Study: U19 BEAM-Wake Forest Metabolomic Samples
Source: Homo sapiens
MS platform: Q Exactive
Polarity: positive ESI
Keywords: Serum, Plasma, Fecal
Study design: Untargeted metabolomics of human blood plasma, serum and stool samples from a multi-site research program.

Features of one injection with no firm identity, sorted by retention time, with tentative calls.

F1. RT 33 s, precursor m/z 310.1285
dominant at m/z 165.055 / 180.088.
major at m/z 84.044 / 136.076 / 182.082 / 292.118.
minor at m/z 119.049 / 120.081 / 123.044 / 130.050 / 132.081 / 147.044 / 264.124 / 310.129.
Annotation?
Likely formula C15H19NO6 ([M+H]+, ion C15H20NO6+). Class: Carboxylic acids and derivatives.
Structure candidates for C15H19NO6 [M+H]+, most likely first: O=C(O)CCCCC(=O)NC(Cc1ccc(O)cc1)C(=O)O (in silico): 0.06; CC(CC(=O)O)CC(=O)NC(Cc1ccc(O)cc1)C(=O)O (in silico): 0.04; none of these: 0.90
Annotated peaks: 84.044 C4H6NO+; 119.049 C8H7O+; 120.081 C8H10N+; 123.044 C7H7O2+; 130.050 C5H8NO3+; 132.081 C9H10N+; 136.076 C8H10NO+; 147.044 C9H7O2+; 165.055 C9H9O3+; 182.082 C9H12NO3+; 264.124 C14H18NO4+ (loss of CH2O2); 292.118 C15H18NO5+ (loss of H2O); 310.129 C15H20NO6+ (precursor)

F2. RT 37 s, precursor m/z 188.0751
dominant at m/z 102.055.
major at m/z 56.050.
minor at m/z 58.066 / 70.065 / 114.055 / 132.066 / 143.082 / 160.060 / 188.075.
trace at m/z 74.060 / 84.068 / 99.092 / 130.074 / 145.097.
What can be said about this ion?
Fragments with one fitting formula: 102.055 C4H8NO2+, 58.066 C3H8N+, 56.050 C3H6N+.

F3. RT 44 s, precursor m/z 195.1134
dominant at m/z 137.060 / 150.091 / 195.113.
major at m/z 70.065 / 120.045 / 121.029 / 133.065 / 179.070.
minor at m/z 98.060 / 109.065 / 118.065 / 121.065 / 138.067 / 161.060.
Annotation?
Likely formula C10H14N2O2 ([M+H]+, ion C10H15N2O2+).
Structure candidates for C10H14N2O2 [M+H]+, most likely first: O=C1C2CCCN2C(=O)C2CCCN12: 0.48; C=CCC1NC(=O)C2CCCN2C1=O: 0.05; none of these: 0.47
Annotated peaks: 70.065 C4H8N+; 98.060 C5H8NO+ (loss of C5H7NO); 109.065 C7H9O+ (loss of C3H6N2O); 118.065 C8H8N+ (loss of C2H7NO2); 120.045 C7H6NO+ (loss of C3H9NO); 121.029 C7H5O2+ (loss of C3H10N2); 121.065 C8H9O+ (loss of C2H6N2O); 133.065 C9H9O+ (loss of CH6N2O); 137.060 C8H9O2+ (loss of C2H6N2); 150.091 C9H12NO+ (loss of CH3NO); 195.113 C10H15N2O2+ (precursor)

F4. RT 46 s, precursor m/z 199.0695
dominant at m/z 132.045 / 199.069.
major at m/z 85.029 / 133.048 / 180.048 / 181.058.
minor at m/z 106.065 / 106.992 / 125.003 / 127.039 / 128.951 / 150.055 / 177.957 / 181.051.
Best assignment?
Tentative composition C6H12N2NaO4+. This ion alone may not settle the call.

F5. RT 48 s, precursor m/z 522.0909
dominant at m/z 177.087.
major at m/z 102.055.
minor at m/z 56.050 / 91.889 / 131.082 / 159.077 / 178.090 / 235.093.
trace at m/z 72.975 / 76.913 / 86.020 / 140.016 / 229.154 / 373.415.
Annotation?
Fragments with one fitting formula: 159.077 C6H11N2O3+, 131.082 C5H11N2O2+, 102.055 C4H8NO2+, 56.050 C3H6N+.

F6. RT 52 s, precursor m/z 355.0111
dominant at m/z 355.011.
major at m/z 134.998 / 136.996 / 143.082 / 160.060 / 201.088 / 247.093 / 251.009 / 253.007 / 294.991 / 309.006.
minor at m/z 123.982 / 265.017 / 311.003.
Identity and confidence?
Neutral losses: CH2O2 to 309.006, C2H4O2 to 294.991. Fragments with one fitting formula: 143.082 C6H11N2O2+.

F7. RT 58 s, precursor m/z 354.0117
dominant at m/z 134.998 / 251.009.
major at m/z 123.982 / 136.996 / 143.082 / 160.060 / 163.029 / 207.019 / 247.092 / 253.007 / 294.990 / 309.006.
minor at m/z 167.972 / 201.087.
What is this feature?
Probably not a sample metabolite as such: iron adduct ion, FeC10H15N2O7Na+.

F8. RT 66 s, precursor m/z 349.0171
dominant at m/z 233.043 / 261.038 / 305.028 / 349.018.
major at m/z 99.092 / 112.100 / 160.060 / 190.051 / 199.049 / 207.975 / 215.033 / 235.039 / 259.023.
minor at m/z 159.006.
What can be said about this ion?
Neutral losses: CO2 to 305.028. Fragments with one fitting formula: 99.092 C5H11N2+.

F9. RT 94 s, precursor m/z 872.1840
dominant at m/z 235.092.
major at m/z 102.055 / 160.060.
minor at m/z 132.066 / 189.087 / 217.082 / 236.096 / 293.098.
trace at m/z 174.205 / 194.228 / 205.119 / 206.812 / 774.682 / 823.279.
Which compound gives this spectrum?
Fragments with one fitting formula: 160.060 C6H10NO4+, 132.066 C5H10NO3+, 102.055 C4H8NO2+.

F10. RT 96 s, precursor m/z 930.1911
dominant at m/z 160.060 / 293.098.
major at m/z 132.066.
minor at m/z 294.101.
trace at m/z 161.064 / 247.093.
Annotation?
Fragments with one fitting formula: 160.060 C6H10NO4+, 132.066 C5H10NO3+.

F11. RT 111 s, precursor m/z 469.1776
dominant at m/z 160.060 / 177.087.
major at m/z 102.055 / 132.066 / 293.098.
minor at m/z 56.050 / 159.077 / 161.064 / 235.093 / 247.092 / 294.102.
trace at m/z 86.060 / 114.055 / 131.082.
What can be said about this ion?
[2M+H]+ of C8H14N2O6; best candidate, uncertain: Ethylenediaminetriacetic acid, O=C(O)CNCCN(CC(=O)O)CC(=O)O. Class: Carboxylic acids and derivatives. This ion alone may not settle the call.
Annotated peaks: 56.050 C3H6N+; 102.055 C4H8NO2+; 132.066 C5H10NO3+; 159.077 C6H11N2O3+; 160.060 C6H10NO4+; 177.087 C6H13N2O4+; 235.093 C8H15N2O6+; 247.092 C9H15N2O6+; 293.098 C10H17N2O8+

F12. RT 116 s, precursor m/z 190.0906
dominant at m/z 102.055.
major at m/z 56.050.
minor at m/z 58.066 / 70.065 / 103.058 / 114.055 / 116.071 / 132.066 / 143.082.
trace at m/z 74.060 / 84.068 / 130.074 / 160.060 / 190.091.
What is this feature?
[M+H]+ of C7H12N2O4; best candidate, uncertain: 2-[3-(carboxymethyl)imidazolidin-1-yl]acetic acid, O=C(O)CN1CCN(CC(=O)O)C1. Class: Carboxylic acids and derivatives. The selected precursor is its M+1 isotope peak.

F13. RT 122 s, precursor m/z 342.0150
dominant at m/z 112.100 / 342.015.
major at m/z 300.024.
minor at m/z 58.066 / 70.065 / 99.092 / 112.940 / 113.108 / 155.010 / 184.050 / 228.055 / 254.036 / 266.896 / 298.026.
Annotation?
Neutral losses: CO2 to 298.026. Fragments with one fitting formula: 113.108 C6H13N2+, 99.092 C5H11N2+, 70.065 C4H8N+, 58.066 C3H8N+.

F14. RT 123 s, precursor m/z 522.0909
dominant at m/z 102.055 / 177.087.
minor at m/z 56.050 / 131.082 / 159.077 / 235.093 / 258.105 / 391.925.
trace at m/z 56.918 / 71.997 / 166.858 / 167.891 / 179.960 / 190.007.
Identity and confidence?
Fragments with one fitting formula: 159.077 C6H11N2O3+, 102.055 C4H8NO2+, 56.050 C3H6N+.

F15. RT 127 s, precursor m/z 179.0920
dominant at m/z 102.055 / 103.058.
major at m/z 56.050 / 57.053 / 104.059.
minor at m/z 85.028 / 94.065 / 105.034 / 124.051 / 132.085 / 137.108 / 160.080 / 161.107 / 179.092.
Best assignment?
Fragments with one fitting formula: 124.051 C5H6N3O+, 102.055 C4H8NO2+, 94.065 C6H8N+, 56.050 C3H6N+.
